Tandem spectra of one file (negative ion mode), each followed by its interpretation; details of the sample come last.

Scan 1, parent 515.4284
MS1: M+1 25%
strong (>30%): 157.1231 [C9H17O2-]
What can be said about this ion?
Best ion formula, uncertain: C30H59O6-. This scan alone may not settle the call. Observed at 0.8 min.

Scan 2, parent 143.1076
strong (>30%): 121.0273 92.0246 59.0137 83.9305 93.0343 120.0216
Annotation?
Ion C8H15O2-, likely [M-H]- of C8H16O2; structure open. Some main peaks are unassigned, so the spectrum may be mixed. Observed at 0.8 min.

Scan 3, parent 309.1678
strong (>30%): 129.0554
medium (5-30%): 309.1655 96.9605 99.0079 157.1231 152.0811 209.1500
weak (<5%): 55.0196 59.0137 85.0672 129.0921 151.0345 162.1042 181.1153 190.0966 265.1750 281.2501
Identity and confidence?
Ranked ion formulas (unconfirmed): C12H25N2O7-, score 0.24. Observed at 0.8 min.

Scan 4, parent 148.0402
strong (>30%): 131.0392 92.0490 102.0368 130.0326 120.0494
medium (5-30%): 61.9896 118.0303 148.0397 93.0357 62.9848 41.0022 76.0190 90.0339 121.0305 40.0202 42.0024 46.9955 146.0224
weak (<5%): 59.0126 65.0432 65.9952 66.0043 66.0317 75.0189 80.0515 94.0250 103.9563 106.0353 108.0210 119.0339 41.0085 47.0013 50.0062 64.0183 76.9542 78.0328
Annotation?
The ion is C8H6NO2-. Observed at 0.8 min.

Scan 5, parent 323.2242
strong (>30%): 157.1230 [C9H17O2-] 305.2028
medium (5-30%): 61.9884 143.1062 [C8H15O2-] 129.0521 59.0147 [C2H3O2-] 241.2154 [C15H29O2-] 80.9680 96.9605 195.1454 227.2091 265.1497 297.1412 323.2265 41.9969 113.0000 119.9476 193.0742 198.0593 232.0575 241.0605 251.2293 252.0518 261.2107 263.0238 265.1360 283.2636 295.0329 297.1509 297.2260 297.2575
What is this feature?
Best ion formula, uncertain: C19H31O4-. This scan alone may not settle the call. The spectrum may be mixed. Observed at 0.8 min.

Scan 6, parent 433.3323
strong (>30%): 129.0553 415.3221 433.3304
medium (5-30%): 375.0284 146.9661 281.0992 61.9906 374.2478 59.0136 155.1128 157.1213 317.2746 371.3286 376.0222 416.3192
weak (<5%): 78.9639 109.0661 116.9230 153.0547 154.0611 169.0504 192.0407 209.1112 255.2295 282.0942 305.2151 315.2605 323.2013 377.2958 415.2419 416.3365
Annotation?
Precursor loses H2O to 415.3221. Low-mass fragments fit 59.0136 C2H3O2-. The spectrum may be mixed. Observed at 0.8 min.

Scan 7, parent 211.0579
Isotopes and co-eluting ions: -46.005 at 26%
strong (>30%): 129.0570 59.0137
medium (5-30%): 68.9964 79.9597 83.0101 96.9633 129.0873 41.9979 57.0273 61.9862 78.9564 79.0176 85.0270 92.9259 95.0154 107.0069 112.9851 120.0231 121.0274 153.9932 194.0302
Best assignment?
Precursor loses NH3 to 194.0302. Low-mass fragments fit 59.0137 C2H3O2-. Observed at 0.9 min.

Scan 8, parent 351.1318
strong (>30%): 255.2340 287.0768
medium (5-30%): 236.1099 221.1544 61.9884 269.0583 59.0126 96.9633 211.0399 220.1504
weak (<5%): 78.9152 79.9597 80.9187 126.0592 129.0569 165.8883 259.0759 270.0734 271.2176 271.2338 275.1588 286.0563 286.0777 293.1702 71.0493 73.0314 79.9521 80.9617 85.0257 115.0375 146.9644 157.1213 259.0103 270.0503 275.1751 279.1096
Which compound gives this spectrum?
Best ion formula, uncertain: C17H25ClNaO4-. Another ion of the same compound would help confirm this. The spectrum may be mixed. Observed at 0.9 min.

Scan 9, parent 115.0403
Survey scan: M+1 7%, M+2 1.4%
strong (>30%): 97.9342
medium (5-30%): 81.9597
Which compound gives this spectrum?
Best ion formula, uncertain: C5H7O3-. This scan alone may not settle the call. Some main peaks are unassigned, so the spectrum may be mixed. Observed at 0.9 min.

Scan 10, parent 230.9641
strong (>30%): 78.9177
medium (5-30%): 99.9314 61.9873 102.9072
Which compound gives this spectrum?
Likely inorganic or metal-containing ion. Observed at 1.0 min.

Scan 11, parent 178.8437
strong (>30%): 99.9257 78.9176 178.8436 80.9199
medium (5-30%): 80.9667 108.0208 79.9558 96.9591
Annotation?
Likely inorganic or metal-containing ion. This scan alone may not settle the call. The spectrum may be mixed. Observed at 1.0 min.

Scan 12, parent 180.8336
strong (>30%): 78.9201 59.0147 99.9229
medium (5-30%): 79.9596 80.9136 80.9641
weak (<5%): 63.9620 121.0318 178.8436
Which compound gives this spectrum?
Likely inorganic or metal-containing ion. Observed at 1.0 min.

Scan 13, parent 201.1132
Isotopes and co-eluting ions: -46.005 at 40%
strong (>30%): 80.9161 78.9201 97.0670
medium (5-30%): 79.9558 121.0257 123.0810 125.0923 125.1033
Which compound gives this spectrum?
Best ion formula, uncertain: C10H17O4-. Some main peaks are unassigned, so the spectrum may be mixed. Observed at 1.0 min.

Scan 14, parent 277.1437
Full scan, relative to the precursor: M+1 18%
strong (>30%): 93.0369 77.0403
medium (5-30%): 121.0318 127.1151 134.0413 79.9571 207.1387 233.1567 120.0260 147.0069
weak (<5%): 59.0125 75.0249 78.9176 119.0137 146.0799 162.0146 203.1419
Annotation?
The ion is C16H21O4-. This scan alone may not settle the call. Some main peaks are unassigned, so the spectrum may be mixed. Observed at 1.0 min.

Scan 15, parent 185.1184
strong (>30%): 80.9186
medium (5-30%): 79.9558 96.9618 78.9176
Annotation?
Best ion formula, uncertain: C10H17O3-. This scan alone may not settle the call. Some main peaks are unassigned, so the spectrum may be mixed. The spectrum may be mixed. Observed at 1.0 min.

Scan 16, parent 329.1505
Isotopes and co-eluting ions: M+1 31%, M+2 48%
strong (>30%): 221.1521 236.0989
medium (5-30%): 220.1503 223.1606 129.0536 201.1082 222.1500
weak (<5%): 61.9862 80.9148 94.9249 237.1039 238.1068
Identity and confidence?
Best ion formula, uncertain: C17H26ClO4-. Another ion of the same compound would help confirm this. Some main peaks are unassigned, so the spectrum may be mixed. Observed at 1.0 min.

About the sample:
Sample origin: Homo sapiens
Mass spectrometer: ABI Sciex 6600 TripleTOF
Sample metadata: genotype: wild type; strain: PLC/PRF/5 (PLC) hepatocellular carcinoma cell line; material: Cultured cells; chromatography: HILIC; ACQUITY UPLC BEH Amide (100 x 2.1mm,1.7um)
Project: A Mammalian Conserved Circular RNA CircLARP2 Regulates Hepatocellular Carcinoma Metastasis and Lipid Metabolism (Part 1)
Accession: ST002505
